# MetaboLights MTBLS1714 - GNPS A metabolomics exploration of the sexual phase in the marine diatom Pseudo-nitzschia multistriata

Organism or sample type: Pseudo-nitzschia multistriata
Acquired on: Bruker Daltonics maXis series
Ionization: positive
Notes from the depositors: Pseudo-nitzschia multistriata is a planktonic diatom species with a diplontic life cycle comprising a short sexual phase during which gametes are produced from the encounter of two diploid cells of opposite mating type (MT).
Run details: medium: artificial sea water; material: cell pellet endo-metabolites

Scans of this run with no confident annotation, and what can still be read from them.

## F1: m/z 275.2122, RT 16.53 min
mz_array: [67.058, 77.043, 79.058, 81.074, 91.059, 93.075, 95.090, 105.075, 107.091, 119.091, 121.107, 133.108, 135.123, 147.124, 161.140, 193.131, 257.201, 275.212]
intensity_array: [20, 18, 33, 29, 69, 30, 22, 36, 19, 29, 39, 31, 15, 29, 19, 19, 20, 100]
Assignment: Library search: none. No confident formula. Mass differences fit H2O to 257.201.

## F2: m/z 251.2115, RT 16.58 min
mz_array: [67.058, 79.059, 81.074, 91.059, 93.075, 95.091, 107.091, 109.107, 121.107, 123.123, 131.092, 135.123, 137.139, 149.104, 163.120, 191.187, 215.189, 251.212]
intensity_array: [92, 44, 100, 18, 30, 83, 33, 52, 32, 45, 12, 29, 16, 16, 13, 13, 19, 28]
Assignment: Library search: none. No confident formula.

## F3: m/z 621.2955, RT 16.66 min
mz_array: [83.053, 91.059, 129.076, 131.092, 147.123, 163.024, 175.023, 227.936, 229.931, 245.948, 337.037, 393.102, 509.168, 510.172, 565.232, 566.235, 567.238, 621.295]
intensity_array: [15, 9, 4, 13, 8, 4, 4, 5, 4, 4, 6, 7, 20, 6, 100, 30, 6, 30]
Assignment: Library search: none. No confident formula. Mass differences fit C4H8 to 565.232. Small ions: 147.123 C5H15N4O+.

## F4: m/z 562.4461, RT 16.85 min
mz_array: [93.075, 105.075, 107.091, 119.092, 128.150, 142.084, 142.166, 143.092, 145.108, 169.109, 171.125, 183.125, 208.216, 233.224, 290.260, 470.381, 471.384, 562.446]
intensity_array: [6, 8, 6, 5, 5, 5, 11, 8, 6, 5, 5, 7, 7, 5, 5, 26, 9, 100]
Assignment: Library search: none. No confident formula. Small ions: 145.108 C5H13N4O+.

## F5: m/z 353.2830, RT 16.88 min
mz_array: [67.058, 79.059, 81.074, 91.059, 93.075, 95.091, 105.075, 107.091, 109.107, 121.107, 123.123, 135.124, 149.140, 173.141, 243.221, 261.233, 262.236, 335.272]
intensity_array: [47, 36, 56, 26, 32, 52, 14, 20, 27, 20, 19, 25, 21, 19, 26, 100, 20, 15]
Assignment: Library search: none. No confident formula. Mass differences fit H2O to 335.272. Small ions: 149.140 C5H17N4O+.

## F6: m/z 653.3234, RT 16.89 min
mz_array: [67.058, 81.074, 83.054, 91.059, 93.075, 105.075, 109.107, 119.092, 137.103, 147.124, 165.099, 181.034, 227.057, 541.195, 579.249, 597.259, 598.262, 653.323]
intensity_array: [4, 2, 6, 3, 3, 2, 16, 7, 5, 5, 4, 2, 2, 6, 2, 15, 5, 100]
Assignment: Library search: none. No confident formula. Mass differences fit C4H8 to 597.259. Small ions: 147.124 C5H15N4O+.

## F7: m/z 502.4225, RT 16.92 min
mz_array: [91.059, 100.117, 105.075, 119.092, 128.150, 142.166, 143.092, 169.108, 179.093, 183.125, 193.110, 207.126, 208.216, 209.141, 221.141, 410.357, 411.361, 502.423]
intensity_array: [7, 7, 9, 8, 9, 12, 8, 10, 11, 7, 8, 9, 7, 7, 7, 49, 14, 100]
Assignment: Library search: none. No confident formula. Small ions: 169.108 C7H13N4O+, 143.092 C5H11N4O+.

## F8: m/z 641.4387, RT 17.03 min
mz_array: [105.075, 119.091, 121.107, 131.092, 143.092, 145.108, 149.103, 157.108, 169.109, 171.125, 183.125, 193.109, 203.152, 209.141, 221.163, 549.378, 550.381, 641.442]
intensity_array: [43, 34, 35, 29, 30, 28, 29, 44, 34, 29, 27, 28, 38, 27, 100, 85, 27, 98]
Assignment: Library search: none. No confident formula. Small ions: 157.108 C6H13N4O+, 145.108 C5H13N4O+, 143.092 C5H11N4O+.

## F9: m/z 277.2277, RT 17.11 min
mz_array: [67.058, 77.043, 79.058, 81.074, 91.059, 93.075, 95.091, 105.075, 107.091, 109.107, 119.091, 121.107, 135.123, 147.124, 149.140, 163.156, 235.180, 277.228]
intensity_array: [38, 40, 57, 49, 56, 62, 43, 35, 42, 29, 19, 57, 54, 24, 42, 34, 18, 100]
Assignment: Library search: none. No confident formula.

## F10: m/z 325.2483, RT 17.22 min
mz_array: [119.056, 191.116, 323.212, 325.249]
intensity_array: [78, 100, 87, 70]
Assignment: Ion formula probably C18H33N2O3+. Some main peaks are unassigned, so the spectrum may be mixed.

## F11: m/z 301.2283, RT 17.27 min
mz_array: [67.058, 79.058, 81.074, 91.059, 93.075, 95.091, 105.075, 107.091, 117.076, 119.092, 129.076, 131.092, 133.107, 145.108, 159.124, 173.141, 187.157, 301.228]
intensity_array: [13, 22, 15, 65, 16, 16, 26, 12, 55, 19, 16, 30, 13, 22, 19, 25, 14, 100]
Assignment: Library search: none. No confident formula.

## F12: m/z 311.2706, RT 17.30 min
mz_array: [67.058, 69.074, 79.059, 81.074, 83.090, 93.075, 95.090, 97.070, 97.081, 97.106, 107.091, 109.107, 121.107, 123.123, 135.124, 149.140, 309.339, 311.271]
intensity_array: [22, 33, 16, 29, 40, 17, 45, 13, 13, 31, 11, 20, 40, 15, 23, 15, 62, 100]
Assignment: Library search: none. No confident formula.

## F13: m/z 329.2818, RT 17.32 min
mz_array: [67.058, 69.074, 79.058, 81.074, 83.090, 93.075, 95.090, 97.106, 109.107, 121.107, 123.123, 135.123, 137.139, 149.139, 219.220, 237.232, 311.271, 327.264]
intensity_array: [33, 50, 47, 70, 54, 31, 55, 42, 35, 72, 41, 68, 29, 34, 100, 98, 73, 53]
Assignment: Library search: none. No confident formula. Mass differences fit H2O to 311.271.

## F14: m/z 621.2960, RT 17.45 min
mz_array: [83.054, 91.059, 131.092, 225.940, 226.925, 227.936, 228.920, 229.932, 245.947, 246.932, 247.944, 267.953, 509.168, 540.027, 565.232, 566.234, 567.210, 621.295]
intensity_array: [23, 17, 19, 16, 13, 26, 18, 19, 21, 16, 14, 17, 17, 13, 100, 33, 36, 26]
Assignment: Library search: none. No confident formula. Mass differences fit C4H8 to 565.232.

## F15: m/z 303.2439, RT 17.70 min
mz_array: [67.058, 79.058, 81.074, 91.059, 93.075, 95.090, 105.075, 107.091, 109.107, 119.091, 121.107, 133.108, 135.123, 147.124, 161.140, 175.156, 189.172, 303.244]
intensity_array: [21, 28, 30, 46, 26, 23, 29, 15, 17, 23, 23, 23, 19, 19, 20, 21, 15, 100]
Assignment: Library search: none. No confident formula.

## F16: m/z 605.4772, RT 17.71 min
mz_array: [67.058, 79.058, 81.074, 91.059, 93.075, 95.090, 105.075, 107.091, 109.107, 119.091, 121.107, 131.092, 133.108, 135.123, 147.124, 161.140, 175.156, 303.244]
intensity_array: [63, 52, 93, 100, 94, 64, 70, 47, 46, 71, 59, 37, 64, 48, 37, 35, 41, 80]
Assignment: The ion at 303.244 would be the monomer if this is a proton-bound dimer. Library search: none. No confident formula. Small ions: 161.140 C6H17N4O+, 147.124 C5H15N4O+.

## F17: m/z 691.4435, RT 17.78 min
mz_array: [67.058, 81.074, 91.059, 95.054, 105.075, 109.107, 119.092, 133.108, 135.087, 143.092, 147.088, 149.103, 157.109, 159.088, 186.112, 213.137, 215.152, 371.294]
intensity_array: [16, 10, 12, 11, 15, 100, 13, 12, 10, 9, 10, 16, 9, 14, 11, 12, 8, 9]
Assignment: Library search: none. No confident formula. Small ions: 157.109 C6H13N4O+, 143.092 C5H11N4O+.

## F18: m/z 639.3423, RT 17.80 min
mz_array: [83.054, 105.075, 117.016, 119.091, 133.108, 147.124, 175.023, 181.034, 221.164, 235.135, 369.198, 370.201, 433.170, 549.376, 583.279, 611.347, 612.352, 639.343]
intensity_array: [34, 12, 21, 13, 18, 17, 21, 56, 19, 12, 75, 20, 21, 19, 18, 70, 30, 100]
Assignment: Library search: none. No confident formula. Mass differences fit CO to 611.347, C4H8 to 583.279. Small ions: 147.124 C5H15N4O+.

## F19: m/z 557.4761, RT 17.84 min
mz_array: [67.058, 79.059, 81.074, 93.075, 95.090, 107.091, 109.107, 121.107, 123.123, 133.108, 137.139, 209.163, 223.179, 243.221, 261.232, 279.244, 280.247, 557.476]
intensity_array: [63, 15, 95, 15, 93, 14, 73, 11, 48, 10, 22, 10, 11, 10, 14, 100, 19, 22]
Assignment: The ion at 279.244 would be the monomer if this is a proton-bound dimer. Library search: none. No confident formula.

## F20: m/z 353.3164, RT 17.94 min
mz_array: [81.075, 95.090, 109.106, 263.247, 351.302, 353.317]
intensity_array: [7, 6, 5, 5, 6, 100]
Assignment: Ion formula probably C21H41N2O2+.

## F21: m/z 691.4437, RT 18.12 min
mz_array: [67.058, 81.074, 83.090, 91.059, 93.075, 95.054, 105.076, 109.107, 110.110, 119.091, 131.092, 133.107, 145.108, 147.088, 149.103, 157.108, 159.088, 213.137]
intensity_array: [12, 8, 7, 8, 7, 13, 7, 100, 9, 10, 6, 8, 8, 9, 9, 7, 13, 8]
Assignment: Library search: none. No confident formula. Small ions: 157.108 C6H13N4O+, 145.108 C5H13N4O+.

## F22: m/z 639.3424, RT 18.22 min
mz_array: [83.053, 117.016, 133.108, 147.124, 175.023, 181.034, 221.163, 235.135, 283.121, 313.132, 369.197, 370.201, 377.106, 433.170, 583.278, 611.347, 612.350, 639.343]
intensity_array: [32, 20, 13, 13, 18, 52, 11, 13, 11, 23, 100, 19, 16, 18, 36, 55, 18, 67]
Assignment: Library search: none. Formula candidates: C31H51N4O8S+, score 0.13. Mass differences fit CO to 611.347, C4H8 to 583.278. Small ions: 147.124 C5H15N4O+.

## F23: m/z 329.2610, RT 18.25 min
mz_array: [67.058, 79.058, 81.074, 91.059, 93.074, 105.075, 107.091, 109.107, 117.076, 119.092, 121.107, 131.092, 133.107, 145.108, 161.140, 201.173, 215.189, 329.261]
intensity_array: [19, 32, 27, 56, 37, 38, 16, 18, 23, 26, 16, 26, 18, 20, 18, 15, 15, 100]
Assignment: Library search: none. No confident formula.

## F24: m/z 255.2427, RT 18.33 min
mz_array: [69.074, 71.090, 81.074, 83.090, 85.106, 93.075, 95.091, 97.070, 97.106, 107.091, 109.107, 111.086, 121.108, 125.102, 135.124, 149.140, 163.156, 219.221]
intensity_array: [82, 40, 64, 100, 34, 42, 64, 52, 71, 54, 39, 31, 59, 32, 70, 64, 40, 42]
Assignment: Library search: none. No confident formula. Mass differences fit 2 H2O to 219.221.

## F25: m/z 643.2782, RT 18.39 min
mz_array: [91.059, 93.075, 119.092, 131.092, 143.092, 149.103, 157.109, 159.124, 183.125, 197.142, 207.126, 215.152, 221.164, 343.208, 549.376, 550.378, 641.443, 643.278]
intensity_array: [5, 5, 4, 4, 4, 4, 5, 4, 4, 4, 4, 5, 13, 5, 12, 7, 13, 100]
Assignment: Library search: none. No confident formula. Small ions: 143.092 C5H11N4O+.
